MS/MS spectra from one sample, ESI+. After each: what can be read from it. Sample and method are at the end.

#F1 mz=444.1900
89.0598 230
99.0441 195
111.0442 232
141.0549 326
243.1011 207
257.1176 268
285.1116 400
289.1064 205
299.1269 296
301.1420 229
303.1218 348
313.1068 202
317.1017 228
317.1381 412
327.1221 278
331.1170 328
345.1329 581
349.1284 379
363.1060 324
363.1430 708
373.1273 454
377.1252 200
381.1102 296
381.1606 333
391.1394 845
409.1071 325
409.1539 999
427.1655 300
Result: Losses from the precursor: H2O + NH3 to 409.1539. Low-mass fragments fit 141.0549 C7H9O3+, 111.0442 C6H7O2+, 99.0441 C5H7O2+, 89.0598 C4H9O2+. No formula scored well. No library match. RT 4.2 min.

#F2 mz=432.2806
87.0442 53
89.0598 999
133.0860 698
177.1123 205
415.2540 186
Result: [M+NH4]+ of C18H38O10, probably Nonaethylene glycol, OCCOCCOCCOCCOCCOCCOCCOCCOCCO. Likely class: Organooxygen compounds. (p = 0.88). RT 3.8 min.
Annotated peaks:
  87.0442 = C4H7O2+
  89.0598 = C4H9O2+
  133.0860 = C6H13O3+
  177.1123 = C8H17O4+
  415.2540 = C18H39O10+ (loss of NH3)
Ranked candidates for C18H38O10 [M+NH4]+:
  Nonaethylene glycol, OCCOCCOCCOCCOCCOCCOCCOCCOCCO, p=88%
  other, p=12%

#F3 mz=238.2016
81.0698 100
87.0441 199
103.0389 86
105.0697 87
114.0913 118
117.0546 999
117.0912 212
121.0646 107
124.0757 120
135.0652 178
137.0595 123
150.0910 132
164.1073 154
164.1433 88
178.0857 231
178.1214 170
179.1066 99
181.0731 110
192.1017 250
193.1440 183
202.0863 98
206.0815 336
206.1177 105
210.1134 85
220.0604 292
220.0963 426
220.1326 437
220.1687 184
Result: Best ion formula, uncertain: C11H28NO4+. This scan alone may not settle the call. RT 3.5 min.

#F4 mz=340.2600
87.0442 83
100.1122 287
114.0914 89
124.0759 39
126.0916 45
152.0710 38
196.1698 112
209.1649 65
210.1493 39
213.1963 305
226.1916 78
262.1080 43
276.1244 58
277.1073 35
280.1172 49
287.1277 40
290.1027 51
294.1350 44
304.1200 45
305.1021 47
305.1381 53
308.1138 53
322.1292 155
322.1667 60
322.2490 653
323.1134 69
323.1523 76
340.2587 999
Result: Likely formula C18H33N3O3 ([M+H]+, ion C18H34N3O3+). (p = 0.89). RT 4.0 min.
Annotated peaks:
  87.0442 = C4H7O2+
  100.1122 = C6H14N+
  114.0914 = C6H12NO+
  124.0759 = C7H10NO+
  126.0916 = C7H12NO+
  152.0710 = C8H10NO2+ (loss of C10H24N2O)
  196.1698 = C12H22NO+ (loss of C6H12N2O2)
  209.1649 = C12H21N2O+ (loss of C6H13NO2)
  210.1493 = C12H20NO2+ (loss of C6H14N2O)
  213.1963 = C12H25N2O+ (loss of C6H9NO2)
  226.1916 = C12H24N3O+ (loss of C6H10O2)
  322.2490 = C18H32N3O2+ (loss of H2O)
  340.2587 = C18H34N3O3+ (precursor)
Ranked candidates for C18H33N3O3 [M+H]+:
  O=C1CCCCCNC(=O)CCCCC(=O)NCCCCCCN1 (in silico), p=17%
  O=C1CCCCCNC(=O)CCCCCNC(=O)CCCCCN1, p=12%
  other, p=71%

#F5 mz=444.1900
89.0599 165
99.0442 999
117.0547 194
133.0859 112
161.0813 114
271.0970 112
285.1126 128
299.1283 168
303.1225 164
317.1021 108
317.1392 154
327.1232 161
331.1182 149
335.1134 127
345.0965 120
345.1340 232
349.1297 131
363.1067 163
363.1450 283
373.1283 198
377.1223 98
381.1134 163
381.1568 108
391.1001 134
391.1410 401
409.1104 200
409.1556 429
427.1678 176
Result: Low-mass fragments fit 161.0813 C7H13O4+, 133.0859 C6H13O3+, 117.0547 C5H9O3+, 99.0442 C5H7O2+, 89.0599 C4H9O2+. No formula scored well. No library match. RT 4.0 min.

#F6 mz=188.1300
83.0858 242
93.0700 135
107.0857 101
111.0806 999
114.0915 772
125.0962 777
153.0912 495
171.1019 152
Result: Low-mass fragments fit 171.1019 C9H15O3+, 125.0962 C8H13O+, 114.0915 C6H12NO+, 111.0806 C7H11O+, 83.0858 C6H11+. No formula scored well. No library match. RT 4.2 min.

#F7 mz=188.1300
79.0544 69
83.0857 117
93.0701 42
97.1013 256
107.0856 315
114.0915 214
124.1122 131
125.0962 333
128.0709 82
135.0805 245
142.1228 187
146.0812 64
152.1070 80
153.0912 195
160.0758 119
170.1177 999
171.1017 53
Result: Likely formula C9H17NO3 ([M+H]+, ion C9H18NO3+). (p = 0.90). RT 4.1 min.
Annotated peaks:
  79.0544 = C6H7+ (loss of C3H11NO3)
  83.0857 = C6H11+ (loss of C3H7NO3)
  93.0701 = C7H9+ (loss of C2H9NO3)
  97.1013 = C7H13+ (loss of C2H5NO3)
  107.0856 = C8H11+ (loss of CH7NO3)
  114.0915 = C6H12NO+ (loss of C3H6O2)
  124.1122 = C8H14N+ (loss of CH2O2 + H2O)
  125.0962 = C8H13O+ (loss of CH5NO2)
  128.0709 = C6H10NO2+ (loss of C3H8O)
  135.0805 = C9H11O+ (loss of 2 H2O + NH3)
  142.1228 = C8H16NO+ (loss of CH2O2)
  146.0812 = C6H12NO3+ (loss of C3H6)
  152.1070 = C9H14NO+ (loss of 2 H2O)
  153.0912 = C9H13O2+ (loss of H2O + NH3)
  170.1177 = C9H16NO2+ (loss of H2O)
  171.1017 = C9H15O3+ (loss of NH3)
Ranked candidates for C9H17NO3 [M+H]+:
  8-amino-7-oxononanoic acid, CC(N)C(=O)CCCCCC(=O)O, p=6%
  9-amino-9-oxononanoic acid, NC(=O)CCCCCCCC(=O)O, p=6%
  other, p=88%

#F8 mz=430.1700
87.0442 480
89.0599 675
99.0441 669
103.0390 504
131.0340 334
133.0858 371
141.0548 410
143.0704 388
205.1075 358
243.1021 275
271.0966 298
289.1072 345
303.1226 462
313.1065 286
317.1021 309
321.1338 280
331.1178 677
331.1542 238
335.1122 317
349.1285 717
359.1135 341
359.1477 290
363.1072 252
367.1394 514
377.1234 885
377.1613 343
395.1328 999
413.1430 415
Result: Best ion formula, uncertain: C19H28NO10+. (p = 0.79). RT 3.9 min.
Annotated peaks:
  87.0442 = C4H7O2+
  89.0599 = C4H9O2+
  99.0441 = C5H7O2+
  103.0390 = C4H7O3+
  131.0340 = C5H7O4+
  133.0858 = C6H13O3+
  141.0548 = C7H9O3+
  143.0704 = C7H11O3+
  205.1075 = C9H17O5+
  271.0966 = C16H15O4+ (loss of C3H13NO6)
  289.1072 = C16H17O5+ (loss of C3H11NO5)
  303.1226 = C17H19O5+ (loss of C2H9NO5)
  313.1065 = C18H17O5+ (loss of CH11NO5)
  317.1021 = C17H17O6+ (loss of C2H11NO4)
  321.1338 = C17H21O6+ (loss of C2H7NO4)
  331.1178 = C18H19O6+ (loss of CH9NO4)
  335.1122 = C17H19O7+ (loss of C2H9NO3)
  349.1285 = C18H21O7+ (loss of CH7NO3)
  359.1135 = C19H19O7+ (loss of H9NO3)
  363.1072 = C18H19O8+ (loss of CH9NO2)
  367.1394 = C18H23O8+ (loss of CH5NO2)
  377.1234 = C19H21O8+ (loss of 2 H2O + NH3)
  395.1328 = C19H23O9+ (loss of H2O + NH3)

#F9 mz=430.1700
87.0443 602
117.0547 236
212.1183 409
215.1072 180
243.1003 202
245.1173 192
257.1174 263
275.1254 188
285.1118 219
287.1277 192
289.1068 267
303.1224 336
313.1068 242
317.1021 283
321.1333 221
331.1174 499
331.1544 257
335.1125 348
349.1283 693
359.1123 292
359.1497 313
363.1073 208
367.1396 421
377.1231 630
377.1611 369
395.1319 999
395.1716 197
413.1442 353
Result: Likely formula C19H24O10 ([M+NH4]+, ion C19H28NO10+). (p = 0.95). RT 4.1 min.
Annotated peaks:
  87.0443 = C4H7O2+
  117.0547 = C5H9O3+
  215.1072 = C14H15O2+
  245.1173 = C15H17O3+ (loss of C4H11NO7)
  257.1174 = C16H17O3+ (loss of C3H11NO7)
  285.1118 = C17H17O4+ (loss of C2H11NO6)
  287.1277 = C17H19O4+ (loss of C2H9NO6)
  289.1068 = C16H17O5+ (loss of C3H11NO5)
  303.1224 = C17H19O5+ (loss of C2H9NO5)
  313.1068 = C18H17O5+ (loss of CH11NO5)
  317.1021 = C17H17O6+ (loss of C2H11NO4)
  321.1333 = C17H21O6+ (loss of C2H7NO4)
  331.1174 = C18H19O6+ (loss of CH9NO4)
  335.1125 = C17H19O7+ (loss of C2H9NO3)
  349.1283 = C18H21O7+ (loss of CH7NO3)
  359.1123 = C19H19O7+ (loss of H9NO3)
  363.1073 = C18H19O8+ (loss of CH9NO2)
  367.1396 = C18H23O8+ (loss of CH5NO2)
  377.1231 = C19H21O8+ (loss of 2 H2O + NH3)
  413.1442 = C19H25O10+ (loss of NH3)

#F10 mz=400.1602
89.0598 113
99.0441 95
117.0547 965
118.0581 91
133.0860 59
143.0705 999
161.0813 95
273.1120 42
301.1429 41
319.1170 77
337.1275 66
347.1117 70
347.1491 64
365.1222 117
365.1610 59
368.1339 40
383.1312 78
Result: Likely formula C18H22O9 ([M+NH4]+, ion C18H26NO9+). (p = 0.87). RT 4.3 min.
Annotated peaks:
  89.0598 = C4H9O2+
  99.0441 = C5H7O2+
  117.0547 = C5H9O3+
  133.0860 = C6H13O3+
  143.0705 = C7H11O3+
  161.0813 = C7H13O4+
  273.1120 = C16H17O4+ (loss of C2H9NO5)
  319.1170 = C17H19O6+ (loss of CH7NO3)
  337.1275 = C17H21O7+ (loss of CH5NO2)
  347.1117 = C18H19O7+ (loss of 2 H2O + NH3)
  365.1222 = C18H21O8+ (loss of H2O + NH3)
  368.1339 = C17H22NO8+ (loss of CH4O)

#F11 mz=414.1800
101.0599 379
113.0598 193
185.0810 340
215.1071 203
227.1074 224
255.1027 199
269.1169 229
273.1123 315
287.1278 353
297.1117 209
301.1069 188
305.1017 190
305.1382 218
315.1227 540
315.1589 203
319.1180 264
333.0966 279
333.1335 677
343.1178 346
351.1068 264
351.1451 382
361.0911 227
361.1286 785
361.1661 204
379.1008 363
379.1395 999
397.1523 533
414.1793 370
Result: Reads as metal adduct ion. (p = 0.75). RT 3.9 min.

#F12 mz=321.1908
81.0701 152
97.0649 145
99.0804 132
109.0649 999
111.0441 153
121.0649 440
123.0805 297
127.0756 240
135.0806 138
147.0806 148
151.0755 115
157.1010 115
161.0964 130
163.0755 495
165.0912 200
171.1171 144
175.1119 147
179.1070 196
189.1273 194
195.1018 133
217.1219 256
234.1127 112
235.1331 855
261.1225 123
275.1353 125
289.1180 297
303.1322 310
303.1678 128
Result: Low-mass fragments fit 127.0756 C7H11O2+, 121.0649 C8H9O+, 111.0441 C6H7O2+, 109.0649 C7H9O+, 99.0804 C6H11O+, 97.0649 C6H9O+, 81.0701 C6H9+. Candidate ion formulas, none certain: C15H29O7+, score 0.46. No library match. RT 3.5 min.

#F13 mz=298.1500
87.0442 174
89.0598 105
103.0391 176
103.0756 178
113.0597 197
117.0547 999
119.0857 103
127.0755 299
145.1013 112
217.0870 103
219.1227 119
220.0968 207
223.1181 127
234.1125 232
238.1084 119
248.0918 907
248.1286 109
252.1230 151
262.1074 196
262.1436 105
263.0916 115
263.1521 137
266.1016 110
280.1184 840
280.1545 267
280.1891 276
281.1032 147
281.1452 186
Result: Ion formula C11H24NO8+; adduct and structure open. This scan alone may not settle the call. RT 3.5 min.

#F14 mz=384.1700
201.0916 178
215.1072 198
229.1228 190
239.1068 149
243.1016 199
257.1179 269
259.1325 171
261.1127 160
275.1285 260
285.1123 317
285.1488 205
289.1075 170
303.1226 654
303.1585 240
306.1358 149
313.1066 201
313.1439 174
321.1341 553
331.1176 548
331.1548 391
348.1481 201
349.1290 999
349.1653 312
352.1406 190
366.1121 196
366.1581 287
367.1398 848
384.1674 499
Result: Reads as metal adduct ion. (p = 0.78). RT 4.1 min.

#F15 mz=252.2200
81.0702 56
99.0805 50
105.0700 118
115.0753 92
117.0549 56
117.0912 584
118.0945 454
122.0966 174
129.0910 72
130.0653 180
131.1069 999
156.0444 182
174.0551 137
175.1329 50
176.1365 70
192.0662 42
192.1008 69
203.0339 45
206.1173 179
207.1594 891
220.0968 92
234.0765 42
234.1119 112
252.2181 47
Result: No formula scored well. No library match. RT 4.6 min.

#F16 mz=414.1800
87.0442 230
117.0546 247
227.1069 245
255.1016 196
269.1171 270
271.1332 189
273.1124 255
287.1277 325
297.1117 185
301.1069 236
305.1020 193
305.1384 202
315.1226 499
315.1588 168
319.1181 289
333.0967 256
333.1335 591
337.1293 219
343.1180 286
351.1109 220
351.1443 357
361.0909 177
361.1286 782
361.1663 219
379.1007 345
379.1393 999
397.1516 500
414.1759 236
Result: Reads as metal adduct ion. (p = 0.74). RT 4.0 min.

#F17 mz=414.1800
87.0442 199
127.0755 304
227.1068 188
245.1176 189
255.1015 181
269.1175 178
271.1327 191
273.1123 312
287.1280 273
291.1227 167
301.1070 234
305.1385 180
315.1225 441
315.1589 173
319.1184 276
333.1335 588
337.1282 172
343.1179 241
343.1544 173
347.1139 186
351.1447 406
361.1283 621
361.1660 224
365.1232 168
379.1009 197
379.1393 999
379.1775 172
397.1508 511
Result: Reads as metal adduct ion. (p = 0.74). RT 4.3 min.

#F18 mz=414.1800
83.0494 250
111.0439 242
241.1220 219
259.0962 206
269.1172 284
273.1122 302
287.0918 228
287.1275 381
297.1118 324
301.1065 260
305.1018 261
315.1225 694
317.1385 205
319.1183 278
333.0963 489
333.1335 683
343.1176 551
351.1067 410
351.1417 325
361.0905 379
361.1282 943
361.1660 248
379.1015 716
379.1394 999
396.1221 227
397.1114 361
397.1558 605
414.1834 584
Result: Reads as metal adduct ion. (p = 0.75). RT 3.6 min.

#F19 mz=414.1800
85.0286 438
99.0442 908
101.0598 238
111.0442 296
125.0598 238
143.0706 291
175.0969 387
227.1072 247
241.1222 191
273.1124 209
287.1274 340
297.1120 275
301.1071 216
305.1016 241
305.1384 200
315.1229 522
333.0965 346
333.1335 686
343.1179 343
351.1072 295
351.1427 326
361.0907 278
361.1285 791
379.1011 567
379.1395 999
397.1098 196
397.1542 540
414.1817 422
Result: Reads as metal adduct ion. This scan alone may not settle the call. (p = 0.73). RT 3.7 min.

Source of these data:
Source given for the study: environmental samples
Mass spectrometer: Q Exactive
Study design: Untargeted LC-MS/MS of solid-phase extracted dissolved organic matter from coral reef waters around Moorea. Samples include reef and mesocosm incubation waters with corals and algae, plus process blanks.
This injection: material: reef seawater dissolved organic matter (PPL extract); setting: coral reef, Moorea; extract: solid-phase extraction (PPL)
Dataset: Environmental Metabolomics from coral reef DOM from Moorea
